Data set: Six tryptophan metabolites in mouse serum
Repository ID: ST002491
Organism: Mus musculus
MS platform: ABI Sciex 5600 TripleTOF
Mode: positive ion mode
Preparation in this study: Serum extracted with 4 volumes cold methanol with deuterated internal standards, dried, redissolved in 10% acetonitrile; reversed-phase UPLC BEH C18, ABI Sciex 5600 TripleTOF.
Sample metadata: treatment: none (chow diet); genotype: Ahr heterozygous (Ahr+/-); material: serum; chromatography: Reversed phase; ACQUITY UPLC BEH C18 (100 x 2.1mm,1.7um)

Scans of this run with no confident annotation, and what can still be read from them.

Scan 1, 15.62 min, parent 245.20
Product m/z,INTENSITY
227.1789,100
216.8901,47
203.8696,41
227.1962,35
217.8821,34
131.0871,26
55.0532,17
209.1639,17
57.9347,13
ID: Likely inorganic or metal-containing ion. This scan alone may not settle the call. Confidence 0.78.

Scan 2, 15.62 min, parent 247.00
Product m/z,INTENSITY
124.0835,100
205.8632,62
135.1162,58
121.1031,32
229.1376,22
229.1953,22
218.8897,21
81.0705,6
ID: Likely inorganic or metal-containing ion. This scan alone may not settle the call. Confidence 0.78.

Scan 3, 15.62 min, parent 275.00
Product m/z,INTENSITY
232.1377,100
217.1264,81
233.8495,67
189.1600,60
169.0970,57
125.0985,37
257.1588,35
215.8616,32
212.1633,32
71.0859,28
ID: Fragments with one fitting formula: 71.0859 C5H11+.

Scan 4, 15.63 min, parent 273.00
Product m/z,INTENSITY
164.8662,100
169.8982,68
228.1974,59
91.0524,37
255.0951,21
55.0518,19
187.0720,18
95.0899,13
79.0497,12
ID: Likely inorganic or metal-containing ion. This scan alone may not settle the call. Confidence 0.78.

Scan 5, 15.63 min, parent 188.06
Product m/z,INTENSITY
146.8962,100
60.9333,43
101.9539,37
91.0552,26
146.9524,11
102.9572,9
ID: Likely inorganic or metal-containing ion. Confidence 0.80.

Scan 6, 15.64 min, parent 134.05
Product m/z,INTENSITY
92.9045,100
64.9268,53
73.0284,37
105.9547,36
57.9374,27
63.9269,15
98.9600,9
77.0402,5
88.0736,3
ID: Likely inorganic or metal-containing ion. Confidence 0.80.

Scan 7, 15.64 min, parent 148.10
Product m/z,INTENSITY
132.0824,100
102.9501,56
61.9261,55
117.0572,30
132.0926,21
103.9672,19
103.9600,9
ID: Likely inorganic or metal-containing ion. This scan alone may not settle the call. Confidence 0.78.

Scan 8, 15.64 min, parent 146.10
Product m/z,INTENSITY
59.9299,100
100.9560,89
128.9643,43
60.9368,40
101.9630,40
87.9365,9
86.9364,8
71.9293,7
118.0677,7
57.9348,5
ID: Likely inorganic or metal-containing ion. Confidence 0.80.
